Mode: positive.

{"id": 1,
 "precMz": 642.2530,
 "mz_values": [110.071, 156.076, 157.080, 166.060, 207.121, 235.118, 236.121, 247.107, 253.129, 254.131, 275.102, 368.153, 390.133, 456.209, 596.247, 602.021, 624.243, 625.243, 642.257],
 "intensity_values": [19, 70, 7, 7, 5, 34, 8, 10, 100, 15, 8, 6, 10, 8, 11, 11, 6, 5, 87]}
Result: Ranked ion formulas (unconfirmed): C25H44N3O14S+, score 0.10. Mass differences fit CH2O2 to 596.247. Low-mass fragments fit 156.076 C6H10N3O2+, 110.071 C5H8N3+. Eluted at 1.5 min.

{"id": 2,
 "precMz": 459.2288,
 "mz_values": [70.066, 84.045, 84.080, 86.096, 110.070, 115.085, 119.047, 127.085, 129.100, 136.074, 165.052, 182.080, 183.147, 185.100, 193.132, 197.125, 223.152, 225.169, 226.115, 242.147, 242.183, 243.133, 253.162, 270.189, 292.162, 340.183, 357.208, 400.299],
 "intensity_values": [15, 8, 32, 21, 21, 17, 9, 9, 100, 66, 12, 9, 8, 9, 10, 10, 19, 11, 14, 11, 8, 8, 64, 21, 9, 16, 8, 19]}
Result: Low-mass fragments fit 86.096 C5H12N+, 84.080 C5H10N+, 84.045 C4H6NO+, 70.066 C4H8N+. Eluted at 3.0 min.

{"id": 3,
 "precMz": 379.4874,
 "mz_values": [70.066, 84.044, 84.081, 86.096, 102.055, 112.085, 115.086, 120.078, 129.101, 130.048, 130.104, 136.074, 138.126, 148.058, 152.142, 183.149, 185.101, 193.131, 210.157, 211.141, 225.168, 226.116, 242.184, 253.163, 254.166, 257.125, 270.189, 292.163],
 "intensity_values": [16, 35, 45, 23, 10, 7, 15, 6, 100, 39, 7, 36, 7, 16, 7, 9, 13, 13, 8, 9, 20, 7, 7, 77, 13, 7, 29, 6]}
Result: Low-mass fragments fit 102.055 C4H8NO2+, 86.096 C5H12N+, 84.081 C5H10N+, 84.044 C4H6NO+, 70.066 C4H8N+. Eluted at 2.9 min.

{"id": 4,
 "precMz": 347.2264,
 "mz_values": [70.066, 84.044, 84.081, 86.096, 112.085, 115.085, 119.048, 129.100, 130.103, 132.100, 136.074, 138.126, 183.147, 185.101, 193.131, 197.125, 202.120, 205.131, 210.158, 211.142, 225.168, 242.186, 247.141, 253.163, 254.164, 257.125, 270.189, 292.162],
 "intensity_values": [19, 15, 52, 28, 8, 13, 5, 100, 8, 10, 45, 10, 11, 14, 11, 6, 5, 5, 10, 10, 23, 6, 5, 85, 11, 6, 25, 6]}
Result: Low-mass fragments fit 86.096 C5H12N+, 84.081 C5H10N+, 84.044 C4H6NO+, 70.066 C4H8N+. Eluted at 3.0 min.

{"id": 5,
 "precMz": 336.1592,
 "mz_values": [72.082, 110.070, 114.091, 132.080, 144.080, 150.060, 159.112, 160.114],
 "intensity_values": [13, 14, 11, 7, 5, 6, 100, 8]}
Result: Low-mass fragments fit 132.080 C9H10N+, 114.091 C6H12NO+. Eluted at 1.0 min.

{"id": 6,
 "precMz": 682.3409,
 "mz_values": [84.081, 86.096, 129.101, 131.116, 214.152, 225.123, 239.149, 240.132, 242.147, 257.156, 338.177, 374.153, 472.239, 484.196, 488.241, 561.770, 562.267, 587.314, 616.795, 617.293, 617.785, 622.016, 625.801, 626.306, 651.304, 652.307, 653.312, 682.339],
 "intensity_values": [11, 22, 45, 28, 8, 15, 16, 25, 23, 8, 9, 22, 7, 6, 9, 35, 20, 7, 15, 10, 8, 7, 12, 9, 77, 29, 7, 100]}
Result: Low-mass fragments fit 86.096 C5H12N+, 84.081 C5H10N+. Eluted at 2.6 min.

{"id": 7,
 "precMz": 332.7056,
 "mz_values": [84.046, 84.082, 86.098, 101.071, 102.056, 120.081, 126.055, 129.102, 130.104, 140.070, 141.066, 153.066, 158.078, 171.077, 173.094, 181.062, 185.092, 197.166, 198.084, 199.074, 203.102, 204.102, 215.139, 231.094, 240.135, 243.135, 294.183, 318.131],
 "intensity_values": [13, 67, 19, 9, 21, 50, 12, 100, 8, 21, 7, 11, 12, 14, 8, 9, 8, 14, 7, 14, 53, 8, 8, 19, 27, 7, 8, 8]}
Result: Low-mass fragments fit 126.055 C6H8NO2+, 101.071 C4H9N2O+. Eluted at 1.3 min.

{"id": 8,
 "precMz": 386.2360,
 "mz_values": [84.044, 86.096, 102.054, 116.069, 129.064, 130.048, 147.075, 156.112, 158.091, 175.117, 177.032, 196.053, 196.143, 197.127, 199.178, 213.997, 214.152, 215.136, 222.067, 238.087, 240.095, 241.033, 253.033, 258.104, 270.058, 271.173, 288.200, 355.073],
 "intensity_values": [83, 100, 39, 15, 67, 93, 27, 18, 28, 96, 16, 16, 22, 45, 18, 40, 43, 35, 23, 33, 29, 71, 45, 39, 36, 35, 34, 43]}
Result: Low-mass fragments fit 86.096 C5H12N+, 84.044 C4H6NO+. Eluted at 3.0 min.

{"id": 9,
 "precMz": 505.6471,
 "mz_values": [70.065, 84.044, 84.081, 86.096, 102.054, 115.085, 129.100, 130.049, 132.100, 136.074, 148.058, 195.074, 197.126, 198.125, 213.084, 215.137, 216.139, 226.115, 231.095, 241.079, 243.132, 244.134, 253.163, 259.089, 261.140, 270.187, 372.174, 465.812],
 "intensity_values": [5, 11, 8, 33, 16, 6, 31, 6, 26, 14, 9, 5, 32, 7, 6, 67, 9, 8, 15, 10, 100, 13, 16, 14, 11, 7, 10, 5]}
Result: Low-mass fragments fit 86.096 C5H12N+, 84.081 C5H10N+, 84.044 C4H6NO+. Eluted at 3.0 min.

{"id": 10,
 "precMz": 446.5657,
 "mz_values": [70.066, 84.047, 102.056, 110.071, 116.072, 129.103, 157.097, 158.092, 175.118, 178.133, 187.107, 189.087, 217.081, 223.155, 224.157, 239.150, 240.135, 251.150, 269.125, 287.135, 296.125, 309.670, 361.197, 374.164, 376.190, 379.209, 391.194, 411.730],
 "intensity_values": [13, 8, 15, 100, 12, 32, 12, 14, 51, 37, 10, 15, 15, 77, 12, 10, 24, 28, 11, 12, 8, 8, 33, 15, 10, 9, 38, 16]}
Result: Low-mass fragments fit 110.071 C5H8N3+, 102.056 C4H8NO2+. Eluted at 0.9 min.

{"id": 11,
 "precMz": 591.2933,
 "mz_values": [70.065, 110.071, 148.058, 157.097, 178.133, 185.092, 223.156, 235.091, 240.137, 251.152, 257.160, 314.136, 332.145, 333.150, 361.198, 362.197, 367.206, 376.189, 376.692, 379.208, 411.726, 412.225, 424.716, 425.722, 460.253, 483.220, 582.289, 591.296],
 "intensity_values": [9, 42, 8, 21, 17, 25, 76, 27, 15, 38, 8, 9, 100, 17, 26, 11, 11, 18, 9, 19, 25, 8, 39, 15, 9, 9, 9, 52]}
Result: Low-mass fragments fit 157.097 C7H13N2O2+, 110.071 C5H8N3+, 70.065 C4H8N+. Eluted at 1.7 min.

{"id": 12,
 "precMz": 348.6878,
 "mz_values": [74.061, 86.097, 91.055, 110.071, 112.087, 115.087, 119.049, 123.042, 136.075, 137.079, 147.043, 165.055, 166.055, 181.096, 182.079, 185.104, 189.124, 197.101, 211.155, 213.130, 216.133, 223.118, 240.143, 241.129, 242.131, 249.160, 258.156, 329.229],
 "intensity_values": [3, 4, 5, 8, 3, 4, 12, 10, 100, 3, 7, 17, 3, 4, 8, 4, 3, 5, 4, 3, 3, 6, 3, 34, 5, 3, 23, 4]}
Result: Low-mass fragments fit 136.075 C8H10NO+, 110.071 C5H8N3+. Eluted at 1.3 min.

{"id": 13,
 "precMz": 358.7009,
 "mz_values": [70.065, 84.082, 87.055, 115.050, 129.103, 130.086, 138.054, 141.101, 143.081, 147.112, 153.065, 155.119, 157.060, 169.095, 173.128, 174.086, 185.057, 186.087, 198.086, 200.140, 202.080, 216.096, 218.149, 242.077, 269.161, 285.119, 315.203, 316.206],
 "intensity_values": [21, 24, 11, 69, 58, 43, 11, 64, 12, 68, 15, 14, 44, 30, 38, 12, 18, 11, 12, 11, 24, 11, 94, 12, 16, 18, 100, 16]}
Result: Low-mass fragments fit 157.060 C6H9N2O3+, 155.119 C8H15N2O+, 147.112 C6H15N2O2+, 143.081 C6H11N2O2+, 130.086 C6H12NO2+, 115.050 C4H7N2O2+, 87.055 C3H7N2O+, 70.065 C4H8N+. Eluted at 0.4 min.

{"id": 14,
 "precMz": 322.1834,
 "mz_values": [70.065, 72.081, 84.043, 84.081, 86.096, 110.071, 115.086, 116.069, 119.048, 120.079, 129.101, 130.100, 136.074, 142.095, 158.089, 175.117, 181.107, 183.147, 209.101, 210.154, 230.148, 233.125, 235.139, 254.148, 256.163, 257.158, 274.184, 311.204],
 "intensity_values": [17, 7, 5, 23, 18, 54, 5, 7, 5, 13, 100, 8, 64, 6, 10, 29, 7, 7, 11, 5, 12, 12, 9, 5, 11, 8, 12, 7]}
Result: Low-mass fragments fit 115.086 C5H11N2O+, 110.071 C5H8N3+, 84.081 C5H10N+, 72.081 C4H10N+, 70.065 C4H8N+. Eluted at 2.9 min.

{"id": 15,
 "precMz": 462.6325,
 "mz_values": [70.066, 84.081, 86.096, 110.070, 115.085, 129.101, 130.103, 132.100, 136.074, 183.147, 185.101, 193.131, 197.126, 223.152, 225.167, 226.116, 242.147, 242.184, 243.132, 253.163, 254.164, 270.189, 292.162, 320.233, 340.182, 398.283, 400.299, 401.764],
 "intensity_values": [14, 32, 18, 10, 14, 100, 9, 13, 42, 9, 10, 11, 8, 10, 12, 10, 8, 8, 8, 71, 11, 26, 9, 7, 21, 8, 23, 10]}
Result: Low-mass fragments fit 86.096 C5H12N+, 84.081 C5H10N+, 70.066 C4H8N+. Eluted at 3.0 min.

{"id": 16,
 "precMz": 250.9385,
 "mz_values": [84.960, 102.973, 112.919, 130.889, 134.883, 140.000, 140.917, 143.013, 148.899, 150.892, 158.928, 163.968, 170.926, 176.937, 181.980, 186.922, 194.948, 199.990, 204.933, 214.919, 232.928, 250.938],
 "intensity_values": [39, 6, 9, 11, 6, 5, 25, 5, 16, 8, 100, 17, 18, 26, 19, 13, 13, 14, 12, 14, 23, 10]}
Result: Reads as inorganic or metal-containing ion. Confidence 0.80. Eluted at 0.2 min.

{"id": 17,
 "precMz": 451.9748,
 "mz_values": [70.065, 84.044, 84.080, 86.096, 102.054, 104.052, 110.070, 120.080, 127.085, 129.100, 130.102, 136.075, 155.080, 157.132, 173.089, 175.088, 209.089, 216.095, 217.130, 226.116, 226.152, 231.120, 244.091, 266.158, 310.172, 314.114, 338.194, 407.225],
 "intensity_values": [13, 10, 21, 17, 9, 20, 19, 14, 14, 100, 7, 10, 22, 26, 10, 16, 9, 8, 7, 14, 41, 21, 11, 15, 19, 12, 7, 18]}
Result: Low-mass fragments fit 102.054 C4H8NO2+, 86.096 C5H12N+, 84.080 C5H10N+, 84.044 C4H6NO+, 70.065 C4H8N+. Eluted at 2.9 min.

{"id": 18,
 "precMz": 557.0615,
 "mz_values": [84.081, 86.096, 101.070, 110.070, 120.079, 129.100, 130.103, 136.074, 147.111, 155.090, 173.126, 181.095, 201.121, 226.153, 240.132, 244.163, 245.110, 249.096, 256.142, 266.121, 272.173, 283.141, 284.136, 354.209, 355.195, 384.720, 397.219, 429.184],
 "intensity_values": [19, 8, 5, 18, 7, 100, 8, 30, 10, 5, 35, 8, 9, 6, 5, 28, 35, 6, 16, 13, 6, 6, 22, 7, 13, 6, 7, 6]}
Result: Low-mass fragments fit 86.096 C5H12N+, 84.081 C5H10N+. Eluted at 2.8 min.

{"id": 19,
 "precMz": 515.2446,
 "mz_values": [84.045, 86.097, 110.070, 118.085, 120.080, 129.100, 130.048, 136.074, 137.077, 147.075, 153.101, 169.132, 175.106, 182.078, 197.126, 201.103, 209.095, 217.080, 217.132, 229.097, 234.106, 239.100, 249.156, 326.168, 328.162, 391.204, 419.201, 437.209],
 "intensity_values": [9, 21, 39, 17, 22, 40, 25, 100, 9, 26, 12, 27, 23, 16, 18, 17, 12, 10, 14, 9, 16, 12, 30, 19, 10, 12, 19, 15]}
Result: Low-mass fragments fit 86.097 C5H12N+, 84.045 C4H6NO+. Eluted at 3.1 min.

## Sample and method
Species: Mus musculus
Mass spectrometer: impact
Preparation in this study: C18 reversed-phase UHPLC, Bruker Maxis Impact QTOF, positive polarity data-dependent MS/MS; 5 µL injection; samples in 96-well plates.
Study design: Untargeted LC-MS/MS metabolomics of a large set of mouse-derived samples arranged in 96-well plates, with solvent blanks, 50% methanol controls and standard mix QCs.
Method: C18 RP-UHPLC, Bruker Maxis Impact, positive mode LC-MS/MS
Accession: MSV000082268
